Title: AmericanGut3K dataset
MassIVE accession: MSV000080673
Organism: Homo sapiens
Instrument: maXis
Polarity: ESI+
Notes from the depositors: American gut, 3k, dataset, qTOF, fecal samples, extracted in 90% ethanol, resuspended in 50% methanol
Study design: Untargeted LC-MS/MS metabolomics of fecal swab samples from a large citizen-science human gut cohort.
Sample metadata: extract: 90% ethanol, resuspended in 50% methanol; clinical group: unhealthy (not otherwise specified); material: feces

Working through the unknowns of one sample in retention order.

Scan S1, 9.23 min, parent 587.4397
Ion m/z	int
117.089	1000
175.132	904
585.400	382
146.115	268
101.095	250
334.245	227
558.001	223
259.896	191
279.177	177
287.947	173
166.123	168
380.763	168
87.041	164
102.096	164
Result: Small ions: 166.123 C10H16NO+. No formula scored well. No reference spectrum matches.

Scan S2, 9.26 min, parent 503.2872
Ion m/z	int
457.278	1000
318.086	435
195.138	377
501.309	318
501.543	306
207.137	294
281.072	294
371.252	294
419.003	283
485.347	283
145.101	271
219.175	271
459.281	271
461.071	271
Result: Small ions: 145.101 C11H13+. No formula scored well. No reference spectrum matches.

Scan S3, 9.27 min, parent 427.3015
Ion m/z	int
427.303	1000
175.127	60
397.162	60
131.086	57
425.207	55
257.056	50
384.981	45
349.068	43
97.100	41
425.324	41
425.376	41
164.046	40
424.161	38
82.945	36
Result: Best ion formula, uncertain: C22H44NaO6+. This scan alone may not settle the call.

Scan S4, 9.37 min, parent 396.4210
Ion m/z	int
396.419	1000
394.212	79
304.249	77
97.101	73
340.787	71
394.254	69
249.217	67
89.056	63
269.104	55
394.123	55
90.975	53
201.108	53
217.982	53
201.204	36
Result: Best ion formula, uncertain: C26H54NO+. This scan alone may not settle the call.

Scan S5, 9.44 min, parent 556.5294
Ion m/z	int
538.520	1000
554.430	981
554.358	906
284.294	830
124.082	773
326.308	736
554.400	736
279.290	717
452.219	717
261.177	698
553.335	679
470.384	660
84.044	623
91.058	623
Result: Best ion formula, uncertain: C34H70NO4+. Some main peaks are unassigned, so the spectrum may be mixed.

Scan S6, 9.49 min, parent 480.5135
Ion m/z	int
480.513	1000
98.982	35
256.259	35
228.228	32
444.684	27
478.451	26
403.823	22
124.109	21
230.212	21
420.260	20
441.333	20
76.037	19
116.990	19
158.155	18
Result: Best ion formula, uncertain: C32H66NO+.

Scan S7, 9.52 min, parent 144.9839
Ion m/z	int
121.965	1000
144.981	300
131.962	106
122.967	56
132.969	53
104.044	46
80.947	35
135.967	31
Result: Best ion formula, uncertain: C5H2N2NaS+. This scan alone may not settle the call. Some main peaks are unassigned, so the spectrum may be mixed.

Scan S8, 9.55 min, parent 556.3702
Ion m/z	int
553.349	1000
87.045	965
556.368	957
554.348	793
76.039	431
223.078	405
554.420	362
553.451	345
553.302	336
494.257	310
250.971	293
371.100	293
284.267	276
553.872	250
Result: Small ions: 87.045 C4H7O2+, 76.039 C2H6NO2+. No formula scored well. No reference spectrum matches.

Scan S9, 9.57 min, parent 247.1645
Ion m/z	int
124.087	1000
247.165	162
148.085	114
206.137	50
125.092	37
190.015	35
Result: Best ion formula, uncertain: C11H23N2O4+. This scan alone may not settle the call.

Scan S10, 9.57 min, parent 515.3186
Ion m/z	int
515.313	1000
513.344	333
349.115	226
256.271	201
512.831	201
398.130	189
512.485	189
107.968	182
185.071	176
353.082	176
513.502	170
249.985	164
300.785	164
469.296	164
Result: Best ion formula, uncertain: C27H47O9+. This scan alone may not settle the call.

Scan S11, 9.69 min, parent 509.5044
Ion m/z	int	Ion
509.505	1000	precursor
254.249	743	C16H32NO+
282.278	491	C18H36NO+
271.269	199
281.291	133
299.304	133	C18H39N2O+
253.267	122
255.250	117
283.274	105	C17H35N2O+
226.212	102
310.316	81
99.081	60	C6H11O+
327.199	58
157.116	53
Result: Best ion formula, uncertain: C32H65N2O2+. This scan alone may not settle the call. (p = 0.78).
Structure candidates for C32H64N2O2 [M+H]+, most likely first: N-[2-(tetradecanoylamino)ethyl]hexadecanamide, CCCCCCCCCCCCCCCC(=O)NCCNC(=O)CCCCCCCCCCCCC 9%; N-[4-(tetradecanoylamino)butyl]tetradecanamide, CCCCCCCCCCCCCC(=O)NCCCCNC(=O)CCCCCCCCCCCCC 3%; none of these 88%

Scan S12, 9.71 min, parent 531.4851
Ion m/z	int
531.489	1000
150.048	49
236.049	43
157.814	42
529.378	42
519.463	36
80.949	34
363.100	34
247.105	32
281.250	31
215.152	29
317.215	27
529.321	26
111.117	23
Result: Best ion formula, uncertain: C32H64N2NaO2+. Another ion of the same compound would help confirm this.

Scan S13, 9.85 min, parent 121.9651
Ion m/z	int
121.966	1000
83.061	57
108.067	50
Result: Likely inorganic or metal-containing ion. This scan alone may not settle the call. (p = 0.64)

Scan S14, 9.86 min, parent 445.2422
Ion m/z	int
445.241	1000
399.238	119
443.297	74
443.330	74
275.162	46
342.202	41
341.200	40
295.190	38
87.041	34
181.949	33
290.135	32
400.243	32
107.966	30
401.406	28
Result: No formula scored well. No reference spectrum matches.

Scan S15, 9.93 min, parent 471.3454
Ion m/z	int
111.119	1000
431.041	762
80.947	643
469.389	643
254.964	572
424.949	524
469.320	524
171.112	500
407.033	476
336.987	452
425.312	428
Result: Best ion formula, uncertain: C30H47O4+. This scan alone may not settle the call.

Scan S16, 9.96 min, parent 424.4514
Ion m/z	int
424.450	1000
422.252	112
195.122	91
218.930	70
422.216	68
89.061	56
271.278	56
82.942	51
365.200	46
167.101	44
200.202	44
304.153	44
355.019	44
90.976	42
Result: Best ion formula, uncertain: C28H58NO+. This scan alone may not settle the call.

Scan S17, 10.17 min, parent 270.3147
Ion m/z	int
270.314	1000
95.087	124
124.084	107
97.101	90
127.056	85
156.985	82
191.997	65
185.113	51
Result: Ion formula C18H40N+; adduct and structure open.

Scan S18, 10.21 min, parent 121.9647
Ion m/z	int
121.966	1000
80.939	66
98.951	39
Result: Likely inorganic or metal-containing ion. This scan alone may not settle the call. (p = 0.51)

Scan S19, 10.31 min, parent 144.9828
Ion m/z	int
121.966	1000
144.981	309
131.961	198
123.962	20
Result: Likely inorganic or metal-containing ion. (p = 0.80)

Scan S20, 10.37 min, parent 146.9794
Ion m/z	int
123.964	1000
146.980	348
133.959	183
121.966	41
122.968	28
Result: Likely inorganic or metal-containing ion. (p = 0.80)

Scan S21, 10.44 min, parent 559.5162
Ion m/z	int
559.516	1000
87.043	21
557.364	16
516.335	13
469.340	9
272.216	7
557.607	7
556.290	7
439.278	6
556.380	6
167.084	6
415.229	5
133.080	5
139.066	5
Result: Best ion formula, uncertain: C34H68N2NaO2+. Another ion of the same compound would help confirm this.

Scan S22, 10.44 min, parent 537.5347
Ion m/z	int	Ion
282.279	1000	C18H36NO+
537.534	562	precursor
299.305	229	C18H39N2O+
283.279	123
281.293	105	C18H37N2+
282.224	33
87.045	25
Result: Tentatively N-[2-(hexadecanoylamino)ethyl]hexadecanamide, CCCCCCCCCCCCCCCC(=O)NCCNC(=O)CCCCCCCCCCCCCCC or a related isomer (C34H68N2O2, [M+H]+). Likely class: Fatty Acyls. (p = 0.66).
Structure candidates for C34H68N2O2 [M+H]+, most likely first: N-[2-(hexadecanoylamino)ethyl]hexadecanamide, CCCCCCCCCCCCCCCC(=O)NCCNC(=O)CCCCCCCCCCCCCCC 66%; none of these 34%

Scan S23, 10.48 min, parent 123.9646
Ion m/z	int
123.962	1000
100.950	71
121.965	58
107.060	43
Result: Likely inorganic or metal-containing ion. This scan alone may not settle the call. (p = 0.72)

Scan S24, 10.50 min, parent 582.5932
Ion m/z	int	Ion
282.280	1000	C18H36NO+
537.546	326
538.538	280
283.285	201
284.266	144
87.043	126	C4H7O2+
579.344	121
380.226	100
580.594	95
463.284	90
299.304	87	C18H39N2O+
412.984	87
571.363	85
179.183	72
Result: Tentatively N-[2-(hexadecanoylamino)ethyl]octadecanamide, CCCCCCCCCCCCCCCCCC(=O)NCCNC(=O)CCCCCCCCCCCCCCC or a related isomer (C36H72N2O2, [M+NH4]+). This scan alone may not settle the call. (p = 0.66).
Structure candidates for C36H72N2O2 [M+NH4]+, most likely first: N-[2-(hexadecanoylamino)ethyl]octadecanamide, CCCCCCCCCCCCCCCCCC(=O)NCCNC(=O)CCCCCCCCCCCCCCC 66%; none of these 34%
